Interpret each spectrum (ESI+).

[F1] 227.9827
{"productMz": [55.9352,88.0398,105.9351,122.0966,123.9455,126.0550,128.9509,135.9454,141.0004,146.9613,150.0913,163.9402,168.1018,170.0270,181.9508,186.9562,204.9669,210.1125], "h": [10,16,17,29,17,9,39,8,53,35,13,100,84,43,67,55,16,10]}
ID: Likely inorganic or metal-containing ion. (p = 0.80). Elutes at 1.6 min.

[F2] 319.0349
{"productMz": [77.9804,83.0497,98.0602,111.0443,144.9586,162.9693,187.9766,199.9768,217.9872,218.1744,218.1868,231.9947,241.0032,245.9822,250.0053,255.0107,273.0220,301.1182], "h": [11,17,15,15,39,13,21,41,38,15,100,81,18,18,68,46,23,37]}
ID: Fragments with one fitting formula: 111.0443 C6H7O2+, 98.0602 C5H8NO+, 83.0497 C5H7O+. Elutes at 1.7 min.

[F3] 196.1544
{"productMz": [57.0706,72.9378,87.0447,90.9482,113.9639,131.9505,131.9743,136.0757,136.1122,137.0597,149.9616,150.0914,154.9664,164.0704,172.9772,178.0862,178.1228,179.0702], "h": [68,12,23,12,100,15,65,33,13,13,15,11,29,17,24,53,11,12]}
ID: Ion formula probably C8H22NO4+. The call may need more than this one scan. Elutes at 1.7 min.

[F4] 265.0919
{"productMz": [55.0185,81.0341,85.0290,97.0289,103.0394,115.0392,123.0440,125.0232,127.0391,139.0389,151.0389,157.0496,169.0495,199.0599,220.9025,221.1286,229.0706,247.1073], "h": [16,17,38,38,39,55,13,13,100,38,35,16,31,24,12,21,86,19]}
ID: Losses from the precursor: 2 H2O to 229.0706, C6H10O5 to 103.0394, C6H12O6 to 85.0290. Fragments with one fitting formula: 127.0391 C6H7O3+, 115.0392 C5H7O3+, 103.0394 C4H7O3+, 97.0289 C5H5O2+, 85.0290 C4H5O2+, 81.0341 C5H5O+, 55.0185 C3H3O+. Elutes at 1.7 min.

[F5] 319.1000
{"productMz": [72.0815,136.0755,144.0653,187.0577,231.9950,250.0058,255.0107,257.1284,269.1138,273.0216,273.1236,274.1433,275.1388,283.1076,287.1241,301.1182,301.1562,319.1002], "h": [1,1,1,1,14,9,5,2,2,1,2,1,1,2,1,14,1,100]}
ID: Likely metal adduct ion. (p = 0.56). Elutes at 1.7 min.

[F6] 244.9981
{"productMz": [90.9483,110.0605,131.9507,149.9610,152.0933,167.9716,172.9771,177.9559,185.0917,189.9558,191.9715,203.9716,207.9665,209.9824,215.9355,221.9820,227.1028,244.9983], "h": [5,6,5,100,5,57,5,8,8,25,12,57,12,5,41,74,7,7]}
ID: Likely inorganic or metal-containing ion. (p = 0.80). Elutes at 1.7 min.

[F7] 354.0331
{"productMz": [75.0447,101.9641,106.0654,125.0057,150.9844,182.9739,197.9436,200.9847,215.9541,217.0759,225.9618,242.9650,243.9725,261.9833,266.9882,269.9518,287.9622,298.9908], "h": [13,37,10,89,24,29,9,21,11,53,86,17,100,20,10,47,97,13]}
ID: Likely inorganic or metal-containing ion. (p = 0.80). Elutes at 1.7 min.

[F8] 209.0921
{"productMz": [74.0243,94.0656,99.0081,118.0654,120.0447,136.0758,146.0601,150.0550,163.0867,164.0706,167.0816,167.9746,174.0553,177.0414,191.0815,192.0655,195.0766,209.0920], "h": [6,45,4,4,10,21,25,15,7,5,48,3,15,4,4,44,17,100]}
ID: [M+H]+ of C10H12N2O3; probably Kynurenine, Nc1ccccc1C(=O)CC(N)C(=O)O or a near isomer. (p = 0.81). Elutes at 1.7 min.
Peak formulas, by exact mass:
  m/z 74.0243 C2H4NO2+ (loss of C8H9NO)
  m/z 94.0656 C6H8N+ (loss of C4H5NO3)
  m/z 99.0081 C4H3O3+ (loss of C6H10N2)
  m/z 118.0654 C8H8N+ (loss of C2H5NO3)
  m/z 120.0447 C7H6NO+ (loss of C3H7NO2)
  m/z 136.0758 C8H10NO+ (loss of C2H3NO2)
  m/z 146.0601 C9H8NO+ (loss of CH5NO2)
  m/z 150.0550 C8H8NO2+ (loss of C2H5NO)
  m/z 163.0867 C9H11N2O+ (loss of CH2O2)
  m/z 164.0706 C9H10NO2+ (loss of CH3NO)
  m/z 167.0816 C8H11N2O2+ (loss of C2H2O)
  m/z 174.0553 C10H8NO2+ (loss of H2O + NH3)
  m/z 191.0815 C10H11N2O2+ (loss of H2O)
  m/z 192.0655 C10H10NO3+ (loss of NH3)
  m/z 195.0766 C9H11N2O3+ (loss of CH2)
  m/z 209.0920 C10H13N2O3+ (precursor)
Ranked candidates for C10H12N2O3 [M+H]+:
  Kynurenine, Nc1ccccc1C(=O)CC(N)C(=O)O 0.18
  not listed 0.82

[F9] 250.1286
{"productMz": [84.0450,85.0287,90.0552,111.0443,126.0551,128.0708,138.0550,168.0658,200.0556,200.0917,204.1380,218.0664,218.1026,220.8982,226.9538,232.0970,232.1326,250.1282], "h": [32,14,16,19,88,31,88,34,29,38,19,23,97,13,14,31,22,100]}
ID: C10H20NO6+; most likely C10H19NO6 as [M+H]+. No structure assigned. Likely class: Organooxygen compounds. (p = 0.85). Elutes at 1.7 min.
Peak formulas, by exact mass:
  m/z 84.0450 C4H6NO+ (loss of C6H14O5)
  m/z 85.0287 C4H5O2+ (loss of C6H15NO4)
  m/z 90.0552 C3H8NO2+ (loss of C7H12O4)
  m/z 111.0443 C6H7O2+ (loss of C4H13NO4)
  m/z 126.0551 C6H8NO2+ (loss of C4H12O4)
  m/z 128.0708 C6H10NO2+ (loss of C4H10O4)
  m/z 138.0550 C7H8NO2+ (loss of C3H12O4)
  m/z 168.0658 C8H10NO3+ (loss of C2H10O3)
  m/z 200.0917 C9H14NO4+ (loss of CH6O2)
  m/z 218.1026 C9H16NO5+ (loss of CH4O)
  m/z 250.1282 C10H20NO6+ (precursor)

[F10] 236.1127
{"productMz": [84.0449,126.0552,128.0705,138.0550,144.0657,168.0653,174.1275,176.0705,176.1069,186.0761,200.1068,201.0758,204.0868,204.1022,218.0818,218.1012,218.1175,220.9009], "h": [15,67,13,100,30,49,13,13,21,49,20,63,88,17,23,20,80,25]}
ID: C9H18NO6+; most likely C9H17NO6 as [M+H]+. No structure assigned. (p = 0.86). Elutes at 1.8 min.
Peak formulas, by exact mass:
  m/z 84.0449 C4H6NO+ (loss of C5H12O5)
  m/z 126.0552 C6H8NO2+ (loss of C3H10O4)
  m/z 128.0705 C6H10NO2+ (loss of C3H8O4)
  m/z 138.0550 C7H8NO2+ (loss of C2H10O4)
  m/z 144.0657 C6H10NO3+ (loss of C3H8O3)
  m/z 168.0653 C8H10NO3+ (loss of CH8O3)
  m/z 186.0761 C8H12NO4+ (loss of CH6O2)
  m/z 201.0758 C9H13O5+ (loss of H2O + NH3)
  m/z 204.0868 C8H14NO5+ (loss of CH4O)

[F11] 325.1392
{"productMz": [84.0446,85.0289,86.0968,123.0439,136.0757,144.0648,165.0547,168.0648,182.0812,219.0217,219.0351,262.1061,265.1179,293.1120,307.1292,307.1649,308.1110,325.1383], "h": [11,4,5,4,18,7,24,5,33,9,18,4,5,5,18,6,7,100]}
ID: C15H21N2O6+; most likely C15H20N2O6 as [M+H]+. No structure assigned. Likely class: Carboxylic acids and derivatives. (p = 0.89). Elutes at 1.8 min.
Peak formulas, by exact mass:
  m/z 84.0446 C4H6NO+
  m/z 85.0289 C4H5O2+
  m/z 86.0968 C5H12N+
  m/z 123.0439 C7H7O2+
  m/z 136.0757 C8H10NO+ (loss of C7H11NO5)
  m/z 165.0547 C9H9O3+ (loss of C6H12N2O3)
  m/z 182.0812 C9H12NO3+ (loss of C6H9NO3)
  m/z 307.1292 C15H19N2O5+ (loss of H2O)
  m/z 325.1383 C15H21N2O6+ (precursor)

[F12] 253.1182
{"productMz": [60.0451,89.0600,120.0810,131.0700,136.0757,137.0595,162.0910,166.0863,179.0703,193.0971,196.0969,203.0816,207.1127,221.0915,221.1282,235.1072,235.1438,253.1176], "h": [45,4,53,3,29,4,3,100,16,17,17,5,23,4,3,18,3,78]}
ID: [M+H]+ of C12H16N2O4; a weak lead is Ser-phe, NC(CO)C(=O)NC(Cc1ccccc1)C(=O)O or something close to it. Likely class: Carboxylic acids and derivatives. (p = 0.63). Elutes at 1.8 min.
Peak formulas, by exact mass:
  m/z 60.0451 C2H6NO+ (loss of C10H11NO3)
  m/z 120.0810 C8H10N+ (loss of C4H7NO4)
  m/z 136.0757 C8H10NO+ (loss of C4H7NO3)
  m/z 166.0863 C9H12NO2+ (loss of C3H5NO2)
  m/z 179.0703 C10H11O3+ (loss of C2H6N2O)
  m/z 193.0971 C10H13N2O2+ (loss of C2H4O2)
  m/z 196.0969 C10H14NO3+ (loss of C2H3NO)
  m/z 203.0816 C11H11N2O2+ (loss of CH6O2)
  m/z 207.1127 C11H15N2O2+ (loss of CH2O2)
  m/z 253.1176 C12H17N2O4+ (precursor)
Ranked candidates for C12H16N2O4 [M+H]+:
  Ser-phe, NC(CO)C(=O)NC(Cc1ccccc1)C(=O)O 0.63
  not listed 0.37

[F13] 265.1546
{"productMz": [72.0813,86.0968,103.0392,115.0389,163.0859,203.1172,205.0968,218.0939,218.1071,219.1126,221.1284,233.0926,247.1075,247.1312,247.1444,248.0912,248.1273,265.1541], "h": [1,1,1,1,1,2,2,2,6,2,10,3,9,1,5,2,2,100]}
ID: Ion formula C14H21N2O3+; adduct and structure open. Elutes at 1.8 min.

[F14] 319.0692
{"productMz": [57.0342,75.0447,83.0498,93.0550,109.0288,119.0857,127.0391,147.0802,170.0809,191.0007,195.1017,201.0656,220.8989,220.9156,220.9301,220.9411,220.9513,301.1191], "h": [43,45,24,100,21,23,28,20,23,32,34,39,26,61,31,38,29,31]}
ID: Ion formula C9H19O10S+; adduct and structure open. A better scan would help confirm this. Elutes at 1.9 min.

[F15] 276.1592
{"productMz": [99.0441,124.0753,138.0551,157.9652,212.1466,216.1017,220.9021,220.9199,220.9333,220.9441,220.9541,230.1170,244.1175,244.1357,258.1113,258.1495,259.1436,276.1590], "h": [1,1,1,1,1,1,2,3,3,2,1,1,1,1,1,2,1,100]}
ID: Ion formula probably C16H22NO3+. Elutes at 1.9 min.

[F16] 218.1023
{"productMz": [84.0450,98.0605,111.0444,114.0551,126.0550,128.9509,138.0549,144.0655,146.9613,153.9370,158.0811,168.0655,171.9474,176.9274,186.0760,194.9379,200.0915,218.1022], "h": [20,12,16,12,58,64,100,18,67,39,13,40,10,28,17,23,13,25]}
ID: C9H16NO5+; most likely C9H15NO5 as [M+H]+. No structure assigned. (p = 0.77). Elutes at 1.9 min.
Peak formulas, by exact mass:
  m/z 84.0450 C4H6NO+ (loss of C5H10O4)
  m/z 98.0605 C5H8NO+ (loss of C4H8O4)
  m/z 111.0444 C6H7O2+ (loss of C3H9NO3)
  m/z 114.0551 C5H8NO2+ (loss of C4H8O3)
  m/z 126.0550 C6H8NO2+ (loss of C3H8O3)
  m/z 138.0549 C7H8NO2+ (loss of C2H8O3)
  m/z 144.0655 C6H10NO3+ (loss of C3H6O2)
  m/z 158.0811 C7H12NO3+ (loss of C2H4O2)
  m/z 168.0655 C8H10NO3+ (loss of CH6O2)
  m/z 186.0760 C8H12NO4+ (loss of CH4O)
  m/z 200.0915 C9H14NO4+ (loss of H2O)
  m/z 218.1022 C9H16NO5+ (precursor)
Ranked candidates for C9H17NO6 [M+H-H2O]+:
  Methyl 2-acetamido-2-deoxy-glucopyranoside, COC1OC(CO)C(O)C(O)C1NC(C)=O 0.18
  COC1C(O)C(CO)OC(O)C1NC(C)=O 0.09
  COCC1OC(O)C(NC(C)=O)C(O)C1O 0.06
  not listed 0.67

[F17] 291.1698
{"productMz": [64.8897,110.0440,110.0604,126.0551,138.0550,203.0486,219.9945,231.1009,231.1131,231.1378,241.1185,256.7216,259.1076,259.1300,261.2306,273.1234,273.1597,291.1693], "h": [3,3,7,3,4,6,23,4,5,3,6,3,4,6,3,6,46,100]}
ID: C16H23N2O3+; most likely C16H22N2O3 as [M+H]+. No structure assigned. (p = 0.84). Elutes at 1.9 min.
Peak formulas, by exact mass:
  m/z 110.0604 C6H8NO+ (loss of C10H15NO2)
  m/z 126.0551 C6H8NO2+ (loss of C10H15NO)
  m/z 138.0550 C7H8NO2+ (loss of C9H15NO)
  m/z 231.1131 C13H15N2O2+ (loss of C3H8O)
  m/z 231.1378 C15H19O2+ (loss of CH4N2O)
  m/z 273.1597 C16H21N2O2+ (loss of H2O)
  m/z 291.1693 C16H23N2O3+ (precursor)
Ranked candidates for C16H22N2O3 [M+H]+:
  Procaterol, CCC(NC(C)C)C(O)c1ccc(O)c2nc(O)ccc12 0.44
  not listed 0.56

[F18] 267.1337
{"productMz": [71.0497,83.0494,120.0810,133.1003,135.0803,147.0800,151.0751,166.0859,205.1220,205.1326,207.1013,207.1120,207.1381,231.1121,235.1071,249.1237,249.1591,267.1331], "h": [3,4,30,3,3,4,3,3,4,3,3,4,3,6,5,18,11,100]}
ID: [M+H]+ of C13H18N2O4; probably H-Thr-Phe-OH, CC(O)C(N)C(=O)NC(Cc1ccccc1)C(=O)O or a near isomer. A better scan would help confirm this. (p = 0.70). Elutes at 1.9 min.
Peak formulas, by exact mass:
  m/z 71.0497 C4H7O+ (loss of C9H12N2O3)
  m/z 83.0494 C5H7O+ (loss of C8H12N2O3)
  m/z 120.0810 C8H10N+ (loss of C5H9NO4)
  m/z 135.0803 C9H11O+ (loss of C4H8N2O3)
  m/z 147.0800 C10H11O+ (loss of C3H8N2O3)
  m/z 151.0751 C9H11O2+ (loss of C4H8N2O2)
  m/z 166.0859 C9H12NO2+ (loss of C4H7NO2)
  m/z 207.1013 C12H15O3+ (loss of CH4N2O)
  m/z 249.1237 C13H17N2O3+ (loss of H2O)
  m/z 267.1331 C13H19N2O4+ (precursor)
Ranked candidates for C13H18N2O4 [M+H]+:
  H-Thr-Phe-OH, CC(O)C(N)C(=O)NC(Cc1ccccc1)C(=O)O 0.41
  not listed 0.59

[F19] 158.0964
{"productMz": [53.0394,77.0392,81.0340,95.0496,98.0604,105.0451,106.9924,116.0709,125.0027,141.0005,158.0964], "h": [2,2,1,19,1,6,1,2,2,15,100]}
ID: Fragments with one fitting formula: 77.0392 C6H5+. Elutes at 1.9 min.

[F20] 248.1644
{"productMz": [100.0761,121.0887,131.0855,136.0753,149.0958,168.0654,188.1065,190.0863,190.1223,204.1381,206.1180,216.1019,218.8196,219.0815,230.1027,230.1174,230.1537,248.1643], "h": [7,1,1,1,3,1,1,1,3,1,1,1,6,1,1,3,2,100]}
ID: C15H22NO2+; most likely C15H21NO2 as [M+H]+. No structure assigned. (p = 0.77). Elutes at 2.0 min.
Peak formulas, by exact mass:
  m/z 100.0761 C5H10NO+ (loss of C10H12O)
  m/z 121.0887 C8H11N+•
  m/z 131.0855 C10H11+ (loss of C5H11NO2)
  m/z 136.0753 C8H10NO+ (loss of C7H12O)
  m/z 149.0958 C10H13O+ (loss of C5H9NO)
  m/z 188.1065 C12H14NO+ (loss of C3H8O)
  m/z 190.0863 C11H12NO2+ (loss of C4H10)
  m/z 190.1223 C12H16NO+ (loss of C3H6O)
  m/z 204.1381 C13H18NO+ (loss of C2H4O)
  m/z 206.1180 C12H16NO2+ (loss of C3H6)
  m/z 230.1537 C15H20NO+ (loss of H2O)
  m/z 248.1643 C15H22NO2+ (precursor)

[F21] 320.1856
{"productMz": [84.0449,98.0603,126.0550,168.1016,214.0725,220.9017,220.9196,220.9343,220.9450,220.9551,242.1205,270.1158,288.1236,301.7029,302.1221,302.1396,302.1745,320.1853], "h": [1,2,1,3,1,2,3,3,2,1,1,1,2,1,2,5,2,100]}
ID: Fragments with one fitting formula: 126.0550 C6H8NO2+, 98.0603 C5H8NO+, 84.0449 C4H6NO+. Elutes at 2.0 min.

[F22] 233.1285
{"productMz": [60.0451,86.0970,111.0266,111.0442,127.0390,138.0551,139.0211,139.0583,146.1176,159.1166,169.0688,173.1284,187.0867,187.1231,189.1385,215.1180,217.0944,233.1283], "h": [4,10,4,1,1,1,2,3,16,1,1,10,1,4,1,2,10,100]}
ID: C13H17N2O2+; most likely C13H16N2O2 as [M+H]+. No structure assigned. Elutes at 2.0 min.

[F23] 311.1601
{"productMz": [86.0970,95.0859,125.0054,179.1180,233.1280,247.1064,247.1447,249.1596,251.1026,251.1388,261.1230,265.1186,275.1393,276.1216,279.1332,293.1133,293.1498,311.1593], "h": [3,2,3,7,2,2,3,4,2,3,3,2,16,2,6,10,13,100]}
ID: C15H23N2O5+; most likely C15H22N2O5 as [M+H]+. No structure assigned. (p = 0.78). Elutes at 2.0 min.
Peak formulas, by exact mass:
  m/z 86.0970 C5H12N+
  m/z 95.0859 C7H11+
  m/z 179.1180 C10H15N2O+ (loss of C5H8O4)
  m/z 233.1280 C13H17N2O2+ (loss of C2H6O3)
  m/z 247.1447 C14H19N2O2+ (loss of CH2O2 + H2O)
  m/z 249.1596 C14H21N2O2+ (loss of CH2O3)
  m/z 251.1026 C12H15N2O4+ (loss of C3H8O)
  m/z 251.1388 C13H19N2O3+ (loss of C2H4O2)
  m/z 261.1230 C14H17N2O3+ (loss of CH6O2)
  m/z 265.1186 C13H17N2O4+ (loss of C2H6O)
  m/z 275.1393 C15H19N2O3+ (loss of 2 H2O)
  m/z 293.1498 C15H21N2O4+ (loss of H2O)
  m/z 311.1593 C15H23N2O5+ (precursor)

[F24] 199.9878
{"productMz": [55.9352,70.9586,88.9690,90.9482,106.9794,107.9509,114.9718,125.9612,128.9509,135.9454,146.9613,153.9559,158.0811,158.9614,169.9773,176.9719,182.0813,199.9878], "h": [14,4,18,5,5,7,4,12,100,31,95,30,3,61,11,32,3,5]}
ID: Likely inorganic or metal-containing ion. (p = 0.80). Elutes at 2.0 min.

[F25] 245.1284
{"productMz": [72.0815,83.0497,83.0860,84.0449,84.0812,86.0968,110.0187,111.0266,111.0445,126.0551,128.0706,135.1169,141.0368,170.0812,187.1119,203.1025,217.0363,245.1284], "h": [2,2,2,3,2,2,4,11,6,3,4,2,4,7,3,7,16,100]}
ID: Fragments with one fitting formula: 135.1169 C10H15+, 126.0551 C6H8NO2+, 111.0445 C6H7O2+, 86.0968 C5H12N+, 84.0812 C5H10N+, 84.0449 C4H6NO+, 83.0860 C6H11+, 83.0497 C5H7O+, 72.0815 C4H10N+. Elutes at 2.1 min.

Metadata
Source given for the study: environmental samples
Extract: PPL solid-phase extraction
Method: laboratory 8
Material: algae extract 5% in marine DOM
Data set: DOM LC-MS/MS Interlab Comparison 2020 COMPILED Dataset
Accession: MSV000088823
